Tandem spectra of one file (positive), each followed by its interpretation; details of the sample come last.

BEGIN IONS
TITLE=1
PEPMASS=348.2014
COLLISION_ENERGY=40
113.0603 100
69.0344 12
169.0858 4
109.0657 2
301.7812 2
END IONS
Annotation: Tentatively Tetraethylene glycol dimethacrylate, C=C(C)C(=O)OCCOCCOCCOCCOC(=O)C(=C)C or a related isomer (C16H26O7, [M+NH4]+). Class: Carboxylic acids and derivatives. (p = 0.51). Observed at 0.4 min.
Chance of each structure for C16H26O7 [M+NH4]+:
  Tetraethylene glycol dimethacrylate, C=C(C)C(=O)OCCOCCOCCOCCOC(=O)C(=C)C 0.33
  C=C(C)C(=O)OCCOCC(OCC)OCCOC(=O)C(=C)C 0.04
  none of these 0.63
Fragment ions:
  m/z 69.0344 C4H5O+
  m/z 113.0603 C6H9O2+

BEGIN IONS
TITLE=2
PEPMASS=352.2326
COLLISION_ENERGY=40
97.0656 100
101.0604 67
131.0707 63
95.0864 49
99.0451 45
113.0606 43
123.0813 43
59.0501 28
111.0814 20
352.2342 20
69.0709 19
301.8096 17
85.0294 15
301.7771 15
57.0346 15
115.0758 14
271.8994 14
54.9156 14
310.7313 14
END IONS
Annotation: Likely formula C16H30O7 ([M+NH4]+, ion C16H34NO7+). (p = 0.84). Observed at 0.5 min.
Fragment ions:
  m/z 57.0346 C3H5O+
  m/z 59.0501 C3H7O+
  m/z 69.0709 C5H9+
  m/z 85.0294 C4H5O2+
  m/z 95.0864 C7H11+
  m/z 97.0656 C6H9O+
  m/z 99.0451 C5H7O2+
  m/z 101.0604 C5H9O2+
  m/z 111.0814 C7H11O+
  m/z 113.0606 C6H9O2+
  m/z 115.0758 C6H11O2+
  m/z 123.0813 C8H11O+
  m/z 131.0707 C6H11O3+
  m/z 352.2342 C16H34NO7+ (precursor)

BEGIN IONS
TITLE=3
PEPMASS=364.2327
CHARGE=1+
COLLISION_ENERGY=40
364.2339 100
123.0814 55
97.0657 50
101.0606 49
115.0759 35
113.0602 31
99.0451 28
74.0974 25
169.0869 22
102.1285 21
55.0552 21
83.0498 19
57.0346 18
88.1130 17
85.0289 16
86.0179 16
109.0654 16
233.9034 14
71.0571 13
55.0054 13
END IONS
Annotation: Best ion formula, uncertain: C17H34NO7+. This ion alone may not settle the call. (p = 0.73). Observed at 0.5 min.
Fragment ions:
  m/z 55.0552 C4H7+
  m/z 57.0346 C3H5O+
  m/z 74.0974 C4H12N+
  m/z 83.0498 C5H7O+
  m/z 85.0289 C4H5O2+
  m/z 88.1130 C5H14N+
  m/z 97.0657 C6H9O+
  m/z 99.0451 C5H7O2+
  m/z 101.0606 C5H9O2+
  m/z 102.1285 C6H16N+
  m/z 109.0654 C7H9O+
  m/z 113.0602 C6H9O2+
  m/z 115.0759 C6H11O2+
  m/z 123.0814 C8H11O+
  m/z 169.0869 C9H13O3+
  m/z 364.2339 C17H34NO7+ (precursor)

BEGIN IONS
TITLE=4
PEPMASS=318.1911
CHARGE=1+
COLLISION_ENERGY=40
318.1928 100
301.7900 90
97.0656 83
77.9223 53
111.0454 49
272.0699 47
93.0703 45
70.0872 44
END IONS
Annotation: Composition C15H28NO6+; not identified further. This ion alone may not settle the call. Observed at 0.5 min.

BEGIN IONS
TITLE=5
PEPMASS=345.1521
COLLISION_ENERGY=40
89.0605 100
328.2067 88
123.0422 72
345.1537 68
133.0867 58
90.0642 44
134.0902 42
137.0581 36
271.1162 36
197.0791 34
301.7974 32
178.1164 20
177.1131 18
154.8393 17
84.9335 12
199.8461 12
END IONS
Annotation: Best ion formula, uncertain: C14H26NaO8+. This spectrum alone may not be enough to confirm it. (p = 0.68). Observed at 0.4 min.
Chance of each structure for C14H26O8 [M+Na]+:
  C=COCCOCCOCCOCCOCCOCC(=O)O 0.05
  O=CCCOCCOCCOCCOCCOCCC(=O)O 0.05
  none of these 0.90
Fragment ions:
  m/z 89.0605 C4H9O2+
  m/z 123.0422 C5H8NaO2+
  m/z 133.0867 C6H13O3+
  m/z 137.0581 C6H10NaO2+
  m/z 177.1131 C8H17O4+
  m/z 197.0791 C8H14NaO4+
  m/z 271.1162 C11H20NaO6+ loss of C3H6O2
  m/z 345.1537 C14H26NaO8+ (precursor)

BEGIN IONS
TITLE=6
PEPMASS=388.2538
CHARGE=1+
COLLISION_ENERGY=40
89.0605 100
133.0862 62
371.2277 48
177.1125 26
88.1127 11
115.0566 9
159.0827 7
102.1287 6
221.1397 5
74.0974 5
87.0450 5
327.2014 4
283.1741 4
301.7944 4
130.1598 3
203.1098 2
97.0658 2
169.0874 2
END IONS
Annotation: [M+NH4]+ of C16H34O9, probably Octaethylene glycol, OCCOCCOCCOCCOCCOCCOCCOCCO. Class: Organooxygen compounds. (p = 0.89). Observed at 0.5 min.
Chance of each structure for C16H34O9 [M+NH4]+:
  Octaethylene glycol, OCCOCCOCCOCCOCCOCCOCCOCCO 0.89
  none of these 0.11
Fragment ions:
  m/z 87.0450 C4H7O2+
  m/z 89.0605 C4H9O2+
  m/z 133.0862 C6H13O3+
  m/z 177.1125 C8H17O4+

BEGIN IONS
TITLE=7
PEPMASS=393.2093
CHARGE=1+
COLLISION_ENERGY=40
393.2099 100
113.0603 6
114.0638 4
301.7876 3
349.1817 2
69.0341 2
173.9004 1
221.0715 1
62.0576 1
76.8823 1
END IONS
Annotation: Composition C16H34NaO9+; not identified further. This ion alone may not settle the call. Observed at 0.4 min.

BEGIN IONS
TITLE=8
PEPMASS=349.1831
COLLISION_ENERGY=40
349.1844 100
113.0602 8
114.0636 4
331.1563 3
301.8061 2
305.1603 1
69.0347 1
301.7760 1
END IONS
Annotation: Composition C14H30NaO8+; not identified further. This ion alone may not settle the call. Observed at 0.4 min.

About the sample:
Acquired on: Thermo Q Exactive HF hybrid Orbitrap
Sample metadata: run type: blank
Dataset: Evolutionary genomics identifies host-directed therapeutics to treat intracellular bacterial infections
